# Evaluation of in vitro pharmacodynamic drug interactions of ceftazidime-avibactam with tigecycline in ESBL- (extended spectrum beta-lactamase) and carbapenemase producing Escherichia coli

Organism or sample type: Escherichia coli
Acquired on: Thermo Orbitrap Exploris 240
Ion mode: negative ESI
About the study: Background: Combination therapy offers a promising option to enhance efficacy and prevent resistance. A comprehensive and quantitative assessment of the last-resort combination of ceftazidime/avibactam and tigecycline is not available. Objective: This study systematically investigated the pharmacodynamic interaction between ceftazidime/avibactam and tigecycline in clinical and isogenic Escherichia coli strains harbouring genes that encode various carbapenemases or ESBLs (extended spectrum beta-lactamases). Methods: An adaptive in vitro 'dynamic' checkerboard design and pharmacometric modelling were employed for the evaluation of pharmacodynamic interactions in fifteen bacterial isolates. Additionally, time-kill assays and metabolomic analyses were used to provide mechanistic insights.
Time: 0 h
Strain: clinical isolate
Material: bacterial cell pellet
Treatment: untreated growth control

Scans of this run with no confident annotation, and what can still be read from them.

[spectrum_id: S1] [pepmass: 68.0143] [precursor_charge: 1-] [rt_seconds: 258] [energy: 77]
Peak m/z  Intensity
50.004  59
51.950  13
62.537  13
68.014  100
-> Likely formula C3H3NO ([M-H]-, ion C3H2NO-). This scan alone may not settle the call.
Peaks:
  50.004 = C3N- (H2O lost)
  68.014 = precursor

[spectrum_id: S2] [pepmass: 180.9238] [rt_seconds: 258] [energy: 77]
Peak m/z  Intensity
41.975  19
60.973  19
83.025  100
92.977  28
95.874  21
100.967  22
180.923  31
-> Reads as inorganic or metal-containing ion.

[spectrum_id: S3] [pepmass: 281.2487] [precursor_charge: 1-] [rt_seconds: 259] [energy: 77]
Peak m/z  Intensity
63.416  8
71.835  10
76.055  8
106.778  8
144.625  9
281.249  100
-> Ion formula C18H33O2-; adduct and structure open. This scan alone may not settle the call.

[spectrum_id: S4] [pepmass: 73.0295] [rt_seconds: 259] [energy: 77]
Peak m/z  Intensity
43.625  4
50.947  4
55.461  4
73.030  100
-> Ion formula C3H5O2-; adduct and structure open. This scan alone may not settle the call.

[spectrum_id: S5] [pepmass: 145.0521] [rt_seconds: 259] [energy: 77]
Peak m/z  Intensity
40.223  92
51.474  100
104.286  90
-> Ion formula C7H5N4-; adduct and structure open. This scan alone may not settle the call. Much of the strong signal is not assigned to this ion.

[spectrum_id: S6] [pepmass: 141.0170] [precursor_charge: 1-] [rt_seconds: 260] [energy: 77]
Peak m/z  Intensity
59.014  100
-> Tentative composition C4H6NaO4-. This ion alone may not settle the call.
Peaks:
  59.014 = C2H3O2- (C2H3NaO2 lost)

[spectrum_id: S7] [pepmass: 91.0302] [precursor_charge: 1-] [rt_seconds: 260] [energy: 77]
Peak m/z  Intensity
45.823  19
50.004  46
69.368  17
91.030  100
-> Likely formula C5H4N2 ([M-H]-, ion C5H3N2-). This scan alone may not settle the call.
Ranked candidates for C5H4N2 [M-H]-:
  Pyrrole-2-carbonitrile, N#Cc1ccc[nH]1 (0.33)
  1H-pyrrole-3-carbonitrile, N#Cc1cc[nH]c1 (0.05)
  other (0.62)
Peaks:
  50.004 = C3N- (C2H3N lost)
  91.030 = precursor

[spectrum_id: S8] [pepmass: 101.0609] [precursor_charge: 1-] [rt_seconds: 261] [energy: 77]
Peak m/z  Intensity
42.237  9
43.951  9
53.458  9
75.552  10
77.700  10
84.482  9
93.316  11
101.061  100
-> Tentative composition C5H9O2-. This scan alone may not settle the call.
